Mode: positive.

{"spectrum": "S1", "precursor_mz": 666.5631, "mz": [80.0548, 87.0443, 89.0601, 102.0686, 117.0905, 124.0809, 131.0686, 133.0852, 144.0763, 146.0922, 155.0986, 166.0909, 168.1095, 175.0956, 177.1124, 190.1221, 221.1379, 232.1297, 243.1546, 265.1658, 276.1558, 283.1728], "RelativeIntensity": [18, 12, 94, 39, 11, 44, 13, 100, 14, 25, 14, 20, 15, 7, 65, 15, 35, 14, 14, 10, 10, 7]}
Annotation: Fragments with one fitting formula: 144.0763 C5H10N3O2+, 89.0601 C4H9O2+, 87.0443 C4H7O2+. Commonly read as 89.0601 (polyethylene glycol unit), though other structures fit. No confident formula. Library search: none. RT = 4.4 min

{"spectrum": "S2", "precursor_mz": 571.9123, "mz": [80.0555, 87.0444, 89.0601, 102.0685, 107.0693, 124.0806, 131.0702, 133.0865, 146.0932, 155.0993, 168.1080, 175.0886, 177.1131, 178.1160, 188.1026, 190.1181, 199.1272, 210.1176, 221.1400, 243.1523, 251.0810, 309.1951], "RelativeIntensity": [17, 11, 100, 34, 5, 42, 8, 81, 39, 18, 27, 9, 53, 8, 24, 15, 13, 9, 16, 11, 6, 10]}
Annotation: Fragments with one fitting formula: 107.0693 C4H11O3+, 89.0601 C4H9O2+, 87.0444 C4H7O2+. Commonly read as 89.0601 (polyethylene glycol unit), though other structures fit. No confident formula. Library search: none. RT = 4.4 min

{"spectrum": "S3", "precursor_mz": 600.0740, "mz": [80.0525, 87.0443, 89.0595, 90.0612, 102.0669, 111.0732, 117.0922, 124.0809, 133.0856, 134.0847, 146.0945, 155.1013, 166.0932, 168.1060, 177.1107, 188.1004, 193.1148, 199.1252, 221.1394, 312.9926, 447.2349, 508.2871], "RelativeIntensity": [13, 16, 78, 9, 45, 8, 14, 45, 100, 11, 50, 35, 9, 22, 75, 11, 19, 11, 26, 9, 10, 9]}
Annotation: Fragments with one fitting formula: 117.0922 C6H13O2+, 89.0595 C4H9O2+, 87.0443 C4H7O2+. Commonly read as 89.0595 (polyethylene glycol unit), though other structures fit. No confident formula. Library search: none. RT = 4.4 min

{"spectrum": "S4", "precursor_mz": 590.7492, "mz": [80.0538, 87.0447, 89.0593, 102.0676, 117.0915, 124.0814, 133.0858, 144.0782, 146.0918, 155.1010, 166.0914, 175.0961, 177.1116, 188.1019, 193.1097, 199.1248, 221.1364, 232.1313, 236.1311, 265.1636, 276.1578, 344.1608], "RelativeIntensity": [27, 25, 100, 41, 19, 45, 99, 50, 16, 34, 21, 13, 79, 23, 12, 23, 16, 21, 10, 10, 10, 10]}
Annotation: Fragments with one fitting formula: 146.0918 C5H12N3O2+, 89.0593 C4H9O2+, 87.0447 C4H7O2+. Commonly read as 89.0593 (polyethylene glycol unit), though other structures fit. No confident formula. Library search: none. RT = 4.2 min

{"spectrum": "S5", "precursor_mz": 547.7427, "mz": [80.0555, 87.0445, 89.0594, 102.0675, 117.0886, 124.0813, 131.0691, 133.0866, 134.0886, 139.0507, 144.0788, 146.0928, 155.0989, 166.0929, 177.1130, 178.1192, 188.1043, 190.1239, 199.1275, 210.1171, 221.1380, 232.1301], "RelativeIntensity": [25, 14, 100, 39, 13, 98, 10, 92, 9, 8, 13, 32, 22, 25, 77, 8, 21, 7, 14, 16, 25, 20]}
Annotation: Fragments with one fitting formula: 89.0594 C4H9O2+, 87.0445 C4H7O2+. Commonly read as 89.0594 (polyethylene glycol unit), though other structures fit. No confident formula. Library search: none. RT = 4.3 min

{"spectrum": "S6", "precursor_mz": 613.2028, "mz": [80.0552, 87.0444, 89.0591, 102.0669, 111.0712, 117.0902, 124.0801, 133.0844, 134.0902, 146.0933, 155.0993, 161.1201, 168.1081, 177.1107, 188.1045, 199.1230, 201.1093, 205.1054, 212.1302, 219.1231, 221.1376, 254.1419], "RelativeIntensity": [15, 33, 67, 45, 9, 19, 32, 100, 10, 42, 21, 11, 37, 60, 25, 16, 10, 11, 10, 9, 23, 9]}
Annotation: Fragments with one fitting formula: 89.0591 C4H9O2+, 87.0444 C4H7O2+. Commonly read as 89.0591 (polyethylene glycol unit), though other structures fit. No confident formula. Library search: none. RT = 4.4 min

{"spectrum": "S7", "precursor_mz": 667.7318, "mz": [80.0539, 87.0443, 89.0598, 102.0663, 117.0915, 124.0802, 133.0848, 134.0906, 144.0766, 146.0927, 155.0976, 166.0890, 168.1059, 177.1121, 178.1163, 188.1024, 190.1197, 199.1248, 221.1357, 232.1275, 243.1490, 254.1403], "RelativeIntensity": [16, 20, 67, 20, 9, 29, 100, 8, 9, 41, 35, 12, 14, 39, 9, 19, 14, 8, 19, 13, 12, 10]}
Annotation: Fragments with one fitting formula: 89.0598 C4H9O2+, 87.0443 C4H7O2+. Commonly read as 89.0598 (polyethylene glycol unit), though other structures fit. No confident formula. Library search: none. RT = 4.4 min

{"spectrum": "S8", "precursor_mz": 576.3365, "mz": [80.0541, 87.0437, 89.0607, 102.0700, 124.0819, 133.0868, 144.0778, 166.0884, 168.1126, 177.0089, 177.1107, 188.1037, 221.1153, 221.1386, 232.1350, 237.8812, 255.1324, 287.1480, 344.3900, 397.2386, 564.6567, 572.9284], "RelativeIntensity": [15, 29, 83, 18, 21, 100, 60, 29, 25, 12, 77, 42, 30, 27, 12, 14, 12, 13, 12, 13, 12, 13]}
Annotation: Fragments with one fitting formula: 89.0607 C4H9O2+, 87.0437 C4H7O2+. Commonly read as 89.0607 (polyethylene glycol unit), though other structures fit. No confident formula. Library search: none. RT = 4.2 min

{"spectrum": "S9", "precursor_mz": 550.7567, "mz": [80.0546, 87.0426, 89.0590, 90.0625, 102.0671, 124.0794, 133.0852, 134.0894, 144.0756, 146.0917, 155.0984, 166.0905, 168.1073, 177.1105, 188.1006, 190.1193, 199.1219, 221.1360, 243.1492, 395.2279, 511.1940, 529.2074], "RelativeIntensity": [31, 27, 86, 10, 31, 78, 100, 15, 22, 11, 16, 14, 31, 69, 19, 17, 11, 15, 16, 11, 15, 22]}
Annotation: Fragments with one fitting formula: 146.0917 C5H12N3O2+, 89.0590 C4H9O2+. Commonly read as 89.0590 (polyethylene glycol unit), though other structures fit. No confident formula. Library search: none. RT = 4.4 min

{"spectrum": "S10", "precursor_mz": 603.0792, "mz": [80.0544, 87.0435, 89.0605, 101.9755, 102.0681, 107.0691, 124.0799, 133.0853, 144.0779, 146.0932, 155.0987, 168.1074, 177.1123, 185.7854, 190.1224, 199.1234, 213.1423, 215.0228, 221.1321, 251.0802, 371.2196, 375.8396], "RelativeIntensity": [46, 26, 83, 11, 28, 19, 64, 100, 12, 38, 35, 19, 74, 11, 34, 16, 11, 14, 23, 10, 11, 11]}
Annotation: Fragments with one fitting formula: 89.0605 C4H9O2+, 87.0435 C4H7O2+. Commonly read as 89.0605 (polyethylene glycol unit), though other structures fit. No confident formula. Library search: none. RT = 4.4 min

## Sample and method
Organism or sample type: Homo sapiens
Mass spectrometer: impact
Material: feces
Clinical group: healthy
Time: day 2
Method: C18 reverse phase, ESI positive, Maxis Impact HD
Extract: ethanol-water (9:1)
Project: Malawi Legume Study
Keywords: Stool, metabolomics
